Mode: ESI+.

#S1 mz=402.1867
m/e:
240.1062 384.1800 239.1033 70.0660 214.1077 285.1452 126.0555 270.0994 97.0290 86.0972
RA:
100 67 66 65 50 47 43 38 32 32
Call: Low-mass fragments fit 126.0555 C6H8NO2+, 97.0290 C5H5O2+, 86.0972 C5H12N+, 70.0660 C4H8N+. Often a marker: 86.0972 (leucine or isoleucine immonium), 70.0660 (proline immonium); isomers are possible. No confident formula. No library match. RT 304 s.

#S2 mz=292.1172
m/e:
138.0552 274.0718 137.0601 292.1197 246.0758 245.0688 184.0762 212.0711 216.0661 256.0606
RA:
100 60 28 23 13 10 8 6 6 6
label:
[C7H8NO2+] - [C8H9O2+] [C15H18NO5+ (precursor)] - [C13H11NO4+•] [C12H10NO+] [C13H10NO2+ (C2H8O3 lost)] [C12H10NO3+ (C3H8O2 lost)] -
Call: Tentative composition C15H18NO5+. RT 304 s.

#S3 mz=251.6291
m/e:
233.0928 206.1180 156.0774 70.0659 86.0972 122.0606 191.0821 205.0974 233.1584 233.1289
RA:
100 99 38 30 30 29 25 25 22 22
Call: No confident formula. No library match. RT 305 s.

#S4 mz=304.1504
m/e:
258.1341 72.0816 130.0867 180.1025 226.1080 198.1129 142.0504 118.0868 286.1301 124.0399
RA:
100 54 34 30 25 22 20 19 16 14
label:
- [C4H10N+] [C6H12NO2+] [C10H14NO2+] [C11H16NO4+ (CH6N2O2 lost)] [C10H16NO3+] [C6H8NO3+] [C5H12NO2+] - [C6H6NO2+]
Call: Tentative composition C12H22N3O6+. Another ion of the same compound would help confirm this. RT 304 s.

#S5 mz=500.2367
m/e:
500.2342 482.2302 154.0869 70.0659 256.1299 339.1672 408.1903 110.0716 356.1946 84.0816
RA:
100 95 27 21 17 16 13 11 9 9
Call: Low-mass fragments fit 154.0869 C8H12NO2+, 110.0716 C5H8N3+, 84.0816 C5H10N+, 70.0659 C4H8N+. Often a marker: 70.0659 (proline immonium); isomers are possible. No confident formula. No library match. RT 304 s.

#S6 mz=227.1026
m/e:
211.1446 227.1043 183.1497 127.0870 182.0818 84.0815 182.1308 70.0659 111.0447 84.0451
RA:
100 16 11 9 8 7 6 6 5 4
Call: Tentative composition C10H15N2O4+. Possibly formed in the source. Some main peaks are unassigned, so the spectrum may be mixed. RT 304 s.

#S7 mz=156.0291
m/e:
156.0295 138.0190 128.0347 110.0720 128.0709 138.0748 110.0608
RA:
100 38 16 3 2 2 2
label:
[C6H6NO4+ (precursor)] [C6H4NO3+ (H2O lost)] [C5H6NO3+ (CO lost)] - - - -
Call: C6H6NO4+; most likely C6H5NO4 as [M+H]+. No structure assigned. RT 304 s.

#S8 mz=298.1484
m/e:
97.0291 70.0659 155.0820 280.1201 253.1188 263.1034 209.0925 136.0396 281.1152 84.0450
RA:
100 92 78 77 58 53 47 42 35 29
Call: Low-mass fragments fit 155.0820 C7H11N2O2+, 97.0291 C5H5O2+, 84.0450 C4H6NO+, 70.0659 C4H8N+. Often a marker: 84.0450 (glutamate or glutamine fragment), 70.0659 (proline immonium); isomers are possible. No confident formula. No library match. RT 305 s.

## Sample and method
Source given for the study: cereal vinegar sediment (food)
MS platform: Q Exactive HF-X
Preparation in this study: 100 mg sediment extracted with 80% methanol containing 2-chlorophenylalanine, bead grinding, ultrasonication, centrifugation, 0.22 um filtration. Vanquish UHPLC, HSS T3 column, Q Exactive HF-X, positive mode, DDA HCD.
Method: positive mode, HSS T3, Q Exactive HF-X
Extract: 80% methanol
Material: cereal vinegar sediment
Data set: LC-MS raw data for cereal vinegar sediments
Tags: cereal vinegar sediment, LC-MS
